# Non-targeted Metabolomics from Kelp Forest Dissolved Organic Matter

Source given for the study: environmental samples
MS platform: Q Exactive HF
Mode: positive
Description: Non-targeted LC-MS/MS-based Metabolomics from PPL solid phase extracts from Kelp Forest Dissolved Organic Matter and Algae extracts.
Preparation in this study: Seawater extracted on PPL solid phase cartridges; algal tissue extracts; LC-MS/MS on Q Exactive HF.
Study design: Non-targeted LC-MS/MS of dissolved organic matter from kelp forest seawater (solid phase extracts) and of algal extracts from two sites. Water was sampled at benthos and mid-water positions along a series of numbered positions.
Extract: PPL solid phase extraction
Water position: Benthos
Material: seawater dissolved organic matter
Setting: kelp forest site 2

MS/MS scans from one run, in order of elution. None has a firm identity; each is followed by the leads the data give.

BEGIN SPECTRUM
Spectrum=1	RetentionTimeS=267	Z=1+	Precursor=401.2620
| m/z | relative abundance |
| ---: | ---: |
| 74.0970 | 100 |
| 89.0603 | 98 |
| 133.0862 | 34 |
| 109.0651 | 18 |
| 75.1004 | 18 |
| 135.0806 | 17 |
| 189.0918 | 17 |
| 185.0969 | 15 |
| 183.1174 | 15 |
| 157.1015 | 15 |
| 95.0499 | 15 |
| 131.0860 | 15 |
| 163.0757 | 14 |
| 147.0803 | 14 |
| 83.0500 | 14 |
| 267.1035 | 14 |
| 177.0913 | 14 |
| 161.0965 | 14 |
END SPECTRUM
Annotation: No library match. No confident formula. Small ions: 157.1015 C12H13+, 135.0806 C9H11O+, 133.0862 C6H13O3+, 131.0860 C10H11+, 109.0651 C7H9O+, 95.0499 C6H7O+, 89.0603 C4H9O2+, 74.0970 C4H12N+. Possible markers: 133.0862 (polyethylene glycol unit), 89.0603 (polyethylene glycol unit).

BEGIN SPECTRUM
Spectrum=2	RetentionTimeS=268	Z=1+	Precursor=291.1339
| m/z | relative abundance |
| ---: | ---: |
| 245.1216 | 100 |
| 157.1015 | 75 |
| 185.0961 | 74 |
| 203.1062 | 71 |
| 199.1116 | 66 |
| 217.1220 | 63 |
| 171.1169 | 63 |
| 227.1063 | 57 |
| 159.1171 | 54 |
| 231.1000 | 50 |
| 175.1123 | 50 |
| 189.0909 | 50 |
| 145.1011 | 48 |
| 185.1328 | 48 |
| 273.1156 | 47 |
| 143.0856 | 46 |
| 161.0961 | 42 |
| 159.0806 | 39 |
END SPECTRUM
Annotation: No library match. No confident formula. Small ions: 171.1169 C13H15+, 159.1171 C12H15+, 159.0806 C11H11O+, 157.1015 C12H13+, 143.0856 C11H11+.

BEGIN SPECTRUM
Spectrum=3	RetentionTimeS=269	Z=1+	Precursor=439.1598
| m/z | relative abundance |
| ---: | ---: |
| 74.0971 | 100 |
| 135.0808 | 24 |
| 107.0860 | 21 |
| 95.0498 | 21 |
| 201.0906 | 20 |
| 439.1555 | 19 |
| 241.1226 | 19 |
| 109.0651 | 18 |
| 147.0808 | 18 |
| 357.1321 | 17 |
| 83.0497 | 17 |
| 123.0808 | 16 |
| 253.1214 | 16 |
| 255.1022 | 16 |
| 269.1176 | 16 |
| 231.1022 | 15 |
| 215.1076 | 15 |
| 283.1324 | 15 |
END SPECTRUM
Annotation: Tentative composition C21H27O10+.
Annotated peaks: 83.0497: C5H7O+; 95.0498: C6H7O+; 107.0860: C8H11+; 109.0651: C7H9O+; 123.0808: C8H11O+; 135.0808: C9H11O+; 147.0808: C10H11O+; 215.1076: C14H15O2+; 231.1022: C14H15O3+; 241.1226: C16H17O2+ (C5H10O8 lost); 255.1022: C16H15O3+ (C5H12O7 lost); 269.1176: C17H17O3+ (C4H10O7 lost)

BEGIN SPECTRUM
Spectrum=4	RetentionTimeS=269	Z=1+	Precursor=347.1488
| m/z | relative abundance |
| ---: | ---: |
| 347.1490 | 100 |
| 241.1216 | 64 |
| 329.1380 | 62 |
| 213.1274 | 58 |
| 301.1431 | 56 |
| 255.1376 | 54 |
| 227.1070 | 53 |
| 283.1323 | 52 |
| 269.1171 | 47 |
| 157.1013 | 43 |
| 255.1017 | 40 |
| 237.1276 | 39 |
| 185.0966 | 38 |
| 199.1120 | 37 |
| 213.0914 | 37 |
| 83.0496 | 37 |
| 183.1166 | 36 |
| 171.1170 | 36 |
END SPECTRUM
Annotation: C19H23O6+; most likely C19H22O6 as [M+H]+. No structure assigned.
Annotated peaks: 83.0496: C5H7O+; 157.1013: C12H13+ (C7H10O6 lost); 171.1170: C13H15+ (C6H8O6 lost); 183.1166: C14H15+ (C5H8O6 lost); 185.0966: C13H13O+ (C6H10O5 lost); 199.1120: C14H15O+ (C5H8O5 lost); 213.0914: C14H13O2+ (C5H10O4 lost); 213.1274: C15H17O+ (C4H6O5 lost); 227.1070: C15H15O2+ (C4H8O4 lost); 237.1276: C17H17O+ (C2H6O5 lost); 255.1017: C16H15O3+ (C3H8O3 lost); 347.1490: C19H23O6+ (precursor)

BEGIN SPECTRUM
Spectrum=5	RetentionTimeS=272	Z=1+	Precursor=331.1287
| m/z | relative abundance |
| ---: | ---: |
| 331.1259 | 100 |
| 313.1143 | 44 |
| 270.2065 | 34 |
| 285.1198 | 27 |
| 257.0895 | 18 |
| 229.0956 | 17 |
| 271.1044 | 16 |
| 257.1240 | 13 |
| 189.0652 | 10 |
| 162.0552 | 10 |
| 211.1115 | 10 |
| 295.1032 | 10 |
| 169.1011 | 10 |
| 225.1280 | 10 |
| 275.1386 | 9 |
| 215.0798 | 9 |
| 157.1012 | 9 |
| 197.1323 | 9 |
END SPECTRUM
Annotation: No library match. No confident formula.

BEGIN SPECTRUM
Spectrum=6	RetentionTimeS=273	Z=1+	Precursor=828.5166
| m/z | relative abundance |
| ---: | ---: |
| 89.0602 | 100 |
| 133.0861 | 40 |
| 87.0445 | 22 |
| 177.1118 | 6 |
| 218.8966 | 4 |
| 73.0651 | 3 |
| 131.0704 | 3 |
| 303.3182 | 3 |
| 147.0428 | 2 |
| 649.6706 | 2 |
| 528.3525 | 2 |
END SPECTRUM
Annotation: [M+NH4]+ of C36H74O19; best candidate, uncertain: OCCOCCOCCOCCOCCOCCOCCOCCOCCOCCOCCOCCOCCOCCOCCOCCOCCOCCO.
Annotated peaks: 87.0445: C4H7O2+; 89.0602: C4H9O2+; 133.0861: C6H13O3+; 177.1118: C8H17O4+
Chance of each structure for C36H74O19 [M+NH4]+: OCCOCCOCCOCCOCCOCCOCCOCCOCCOCCOCCOCCOCCOCCOCCOCCOCCOCCO 70%; other 30%

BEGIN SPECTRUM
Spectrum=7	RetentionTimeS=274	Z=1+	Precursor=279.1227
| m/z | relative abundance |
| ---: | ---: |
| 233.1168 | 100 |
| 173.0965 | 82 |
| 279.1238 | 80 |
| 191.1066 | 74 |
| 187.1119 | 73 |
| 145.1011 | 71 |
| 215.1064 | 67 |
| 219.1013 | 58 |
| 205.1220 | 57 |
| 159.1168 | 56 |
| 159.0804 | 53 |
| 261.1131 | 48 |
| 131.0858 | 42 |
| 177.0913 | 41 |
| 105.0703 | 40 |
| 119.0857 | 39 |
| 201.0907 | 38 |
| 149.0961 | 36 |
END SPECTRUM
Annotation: The ion is C15H19O5+.
Annotated peaks: 105.0703: C8H9+ (C7H10O5 lost); 119.0857: C9H11+ (C6H8O5 lost); 131.0858: C10H11+ (C5H8O5 lost); 145.1011: C11H13+ (C4H6O5 lost); 149.0961: C10H13O+ (C5H6O4 lost); 159.0804: C11H11O+ (C4H8O4 lost); 159.1168: C12H15+ (C3H4O5 lost); 173.0965: C12H13O+ (C3H6O4 lost); 177.0913: C11H13O2+ (C4H6O3 lost); 187.1119: C13H15O+ (C2H4O4 lost); 191.1066: C12H15O2+ (C3H4O3 lost); 201.0907: C13H13O2+ (C2H6O3 lost); 215.1064: C14H15O2+ (CH2O2 + H2O lost); 261.1131: C15H17O4+ (H2O lost); 279.1238: C15H19O5+ (precursor)

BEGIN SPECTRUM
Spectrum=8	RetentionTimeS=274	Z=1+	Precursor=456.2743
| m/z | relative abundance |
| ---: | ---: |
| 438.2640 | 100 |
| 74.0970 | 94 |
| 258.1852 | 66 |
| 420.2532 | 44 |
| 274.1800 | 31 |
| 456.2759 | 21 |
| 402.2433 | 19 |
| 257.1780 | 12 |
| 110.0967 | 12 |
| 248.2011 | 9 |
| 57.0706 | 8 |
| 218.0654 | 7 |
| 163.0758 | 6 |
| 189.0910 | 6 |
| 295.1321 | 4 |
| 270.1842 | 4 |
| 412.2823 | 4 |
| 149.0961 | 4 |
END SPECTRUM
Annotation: The ion is C27H38NO5+.
Annotated peaks: 57.0706: C4H9+; 74.0970: C4H12N+; 110.0967: C7H12N+; 163.0758: C10H11O2+; 189.0910: C12H13O2+; 248.2011: C16H26NO+; 257.1780: C17H23NO+•; 258.1852: C17H24NO+ (C10H14O4 lost); 402.2433: C27H32NO2+ (3 H2O lost); 456.2759: C27H38NO5+ (precursor)

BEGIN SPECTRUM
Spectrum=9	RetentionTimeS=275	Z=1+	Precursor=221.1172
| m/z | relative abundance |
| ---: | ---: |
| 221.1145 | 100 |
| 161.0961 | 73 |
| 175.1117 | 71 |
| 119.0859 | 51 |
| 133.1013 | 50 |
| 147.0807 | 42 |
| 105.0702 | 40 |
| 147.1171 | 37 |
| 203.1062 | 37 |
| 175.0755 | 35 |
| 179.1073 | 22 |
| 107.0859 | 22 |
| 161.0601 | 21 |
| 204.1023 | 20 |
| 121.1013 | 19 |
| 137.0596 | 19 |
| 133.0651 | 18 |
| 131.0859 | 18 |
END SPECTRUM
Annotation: C13H17O3+; most likely C13H16O3 as [M+H]+. No structure assigned.
Annotated peaks: 105.0702: C8H9+ (C5H8O3 lost); 107.0859: C8H11+ (C5H6O3 lost); 119.0859: C9H11+ (C4H6O3 lost); 121.1013: C9H13+ (C4H4O3 lost); 131.0859: C10H11+ (C3H6O3 lost); 133.0651: C9H9O+ (C4H8O2 lost); 133.1013: C10H13+ (C3H4O3 lost); 137.0596: C8H9O2+ (C5H8O lost); 147.0807: C10H11O+ (C3H6O2 lost); 147.1171: C11H15+ (C2H2O3 lost); 161.0601: C10H9O2+ (C3H8O lost); 161.0961: C11H13O+ (C2H4O2 lost); 175.0755: C11H11O2+ (C2H6O lost); 175.1117: C12H15O+ (CH2O2 lost); 179.1073: C11H15O2+ (C2H2O lost)

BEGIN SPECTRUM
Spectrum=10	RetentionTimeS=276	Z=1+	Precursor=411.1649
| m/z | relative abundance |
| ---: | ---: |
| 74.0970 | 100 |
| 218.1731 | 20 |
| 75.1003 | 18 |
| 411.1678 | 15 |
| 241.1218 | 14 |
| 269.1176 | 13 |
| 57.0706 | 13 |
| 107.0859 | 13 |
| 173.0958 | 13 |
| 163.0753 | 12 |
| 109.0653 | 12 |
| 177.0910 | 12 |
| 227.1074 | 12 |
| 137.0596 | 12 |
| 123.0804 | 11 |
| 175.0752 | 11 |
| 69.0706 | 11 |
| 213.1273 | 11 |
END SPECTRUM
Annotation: Tentative composition C20H27O9+.
Annotated peaks: 57.0706: C4H9+; 69.0706: C5H9+; 107.0859: C8H11+; 109.0653: C7H9O+; 123.0804: C8H11O+; 137.0596: C8H9O2+; 163.0753: C10H11O2+; 173.0958: C12H13O+; 175.0752: C11H11O2+; 177.0910: C11H13O2+; 213.1273: C15H17O+ (C5H10O8 lost); 227.1074: C15H15O2+ (C5H12O7 lost); 269.1176: C17H17O3+ (C3H10O6 lost); 411.1678: C20H27O9+ (precursor)

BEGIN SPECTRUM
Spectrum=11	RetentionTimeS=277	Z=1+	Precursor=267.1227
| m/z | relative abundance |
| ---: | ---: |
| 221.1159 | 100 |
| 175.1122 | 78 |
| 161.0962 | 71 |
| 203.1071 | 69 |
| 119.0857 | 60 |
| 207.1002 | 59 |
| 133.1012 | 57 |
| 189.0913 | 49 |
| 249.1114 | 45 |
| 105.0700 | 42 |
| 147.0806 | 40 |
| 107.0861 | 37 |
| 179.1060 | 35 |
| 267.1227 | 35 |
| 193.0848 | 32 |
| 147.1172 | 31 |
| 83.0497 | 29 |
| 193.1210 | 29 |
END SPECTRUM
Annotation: C14H19O5+; most likely C14H18O5 as [M+H]+. No structure assigned.
Annotated peaks: 83.0497: C5H7O+ (C9H12O4 lost); 105.0700: C8H9+ (C6H10O5 lost); 107.0861: C8H11+ (C6H8O5 lost); 119.0857: C9H11+ (C5H8O5 lost); 133.1012: C10H13+ (C4H6O5 lost); 147.0806: C10H11O+ (C4H8O4 lost); 147.1172: C11H15+ (C3H4O5 lost); 161.0962: C11H13O+ (C3H6O4 lost); 175.1122: C12H15O+ (C2H4O4 lost); 189.0913: C12H13O2+ (C2H6O3 lost); 203.1071: C13H15O2+ (CH2O2 + H2O lost); 267.1227: C14H19O5+ (precursor)
Chance of each structure for C14H18O5 [M+H]+: CC1C(=O)OC2C(=O)C3(CCC(=O)O3)C(C)CCC12 18%; other 82%

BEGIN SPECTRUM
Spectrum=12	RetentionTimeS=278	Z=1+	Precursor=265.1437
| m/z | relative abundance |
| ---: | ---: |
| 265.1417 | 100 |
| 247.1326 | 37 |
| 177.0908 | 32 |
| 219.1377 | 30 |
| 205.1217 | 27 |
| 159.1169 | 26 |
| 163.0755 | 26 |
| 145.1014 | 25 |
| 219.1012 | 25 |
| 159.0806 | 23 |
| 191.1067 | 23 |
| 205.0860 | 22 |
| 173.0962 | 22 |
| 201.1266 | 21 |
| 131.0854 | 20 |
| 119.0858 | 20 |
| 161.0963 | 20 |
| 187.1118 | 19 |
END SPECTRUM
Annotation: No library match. No confident formula. Neutral losses: C6H10O4 to 119.0858. Small ions: 173.0962 C12H13O+, 161.0963 C11H13O+, 159.0806 C11H11O+, 145.1014 C11H13+, 119.0858 C9H11+.

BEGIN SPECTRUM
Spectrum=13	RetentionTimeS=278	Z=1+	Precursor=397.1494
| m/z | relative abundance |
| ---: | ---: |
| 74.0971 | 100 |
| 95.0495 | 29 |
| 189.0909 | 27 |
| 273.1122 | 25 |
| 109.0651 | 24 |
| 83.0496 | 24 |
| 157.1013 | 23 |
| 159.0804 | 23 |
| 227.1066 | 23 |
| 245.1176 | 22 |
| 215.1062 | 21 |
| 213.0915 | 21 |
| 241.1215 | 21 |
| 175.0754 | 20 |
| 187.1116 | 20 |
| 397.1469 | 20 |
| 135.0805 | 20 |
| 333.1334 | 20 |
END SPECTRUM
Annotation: C19H25O9+; most likely C19H24O9 as [M+H]+. No structure assigned.
Annotated peaks: 83.0496: C5H7O+; 95.0495: C6H7O+; 109.0651: C7H9O+; 135.0805: C9H11O+; 157.1013: C12H13+; 159.0804: C11H11O+; 175.0754: C11H11O2+; 187.1116: C13H15O+; 189.0909: C12H13O2+; 213.0915: C14H13O2+ (C5H12O7 lost); 227.1066: C15H15O2+ (C4H10O7 lost); 245.1176: C15H17O3+ (C4H8O6 lost); 273.1122: C16H17O4+ (C3H8O5 lost); 333.1334: C18H21O6+ (CH2O2 + H2O lost); 397.1469: C19H25O9+ (precursor)
Chance of each structure for C19H24O9 [M+H]+: CC(=O)OCC12C(C=C(C)C(=O)C1O)OC1C(O)C(OC(C)=O)C2(C)C12CO2 20%; CC1=CC2OC3C(OC(=O)CCC(=O)O)CC(C)(C34CO4)C2(CO)C(O)C1=O 14%; CC(=O)OC1C(=O)C(C)=CC2OC3C(O)C(OC(C)=O)C(C)(C34CO4)C21CO 5%; other 61%

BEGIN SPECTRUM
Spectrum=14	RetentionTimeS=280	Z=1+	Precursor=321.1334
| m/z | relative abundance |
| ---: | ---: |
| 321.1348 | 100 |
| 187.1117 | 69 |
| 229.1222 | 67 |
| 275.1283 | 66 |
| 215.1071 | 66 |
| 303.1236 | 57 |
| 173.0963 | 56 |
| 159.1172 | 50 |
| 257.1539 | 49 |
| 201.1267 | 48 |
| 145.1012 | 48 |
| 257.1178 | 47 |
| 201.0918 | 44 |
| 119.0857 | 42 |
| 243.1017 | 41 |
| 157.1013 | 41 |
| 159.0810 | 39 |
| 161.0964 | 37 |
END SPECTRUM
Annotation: C17H21O6+; most likely C17H20O6 as [M+H]+. No structure assigned.
Annotated peaks: 119.0857: C9H11+; 145.1012: C11H13+ (C6H8O6 lost); 157.1013: C12H13+ (C5H8O6 lost); 159.0810: C11H11O+ (C6H10O5 lost); 159.1172: C12H15+ (C5H6O6 lost); 161.0964: C11H13O+ (C6H8O5 lost); 173.0963: C12H13O+ (C5H8O5 lost); 187.1117: C13H15O+ (C4H6O5 lost); 201.0918: C13H13O2+ (C4H8O4 lost); 215.1071: C14H15O2+ (C3H6O4 lost); 229.1222: C15H17O2+ (C2H4O4 lost); 243.1017: C15H15O3+ (C2H6O3 lost); 257.1178: C16H17O3+ (CH2O2 + H2O lost); 275.1283: C16H19O4+ (CH2O2 lost); 303.1236: C17H19O5+ (H2O lost); 321.1348: C17H21O6+ (precursor)

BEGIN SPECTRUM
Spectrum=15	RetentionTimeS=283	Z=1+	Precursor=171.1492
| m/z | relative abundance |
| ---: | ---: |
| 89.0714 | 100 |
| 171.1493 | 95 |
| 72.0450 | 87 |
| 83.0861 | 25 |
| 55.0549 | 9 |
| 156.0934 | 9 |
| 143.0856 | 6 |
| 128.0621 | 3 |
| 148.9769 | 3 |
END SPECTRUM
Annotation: C9H19N2O+; most likely C9H18N2O as [M+H]+. No structure assigned.
Annotated peaks: 55.0549: C4H7+ (C5H12N2O lost); 72.0450: C3H6NO+ (C6H13N lost); 83.0861: C6H11+ (C3H8N2O lost); 89.0714: C3H9N2O+ (C6H10 lost); 171.1493: C9H19N2O+ (precursor)
Chance of each structure for C9H18N2O [M+H]+: 3-Cyclohexyl-1,1-dimethylurea, CN(C)C(=O)NC1CCCCC1 14%; other 86%
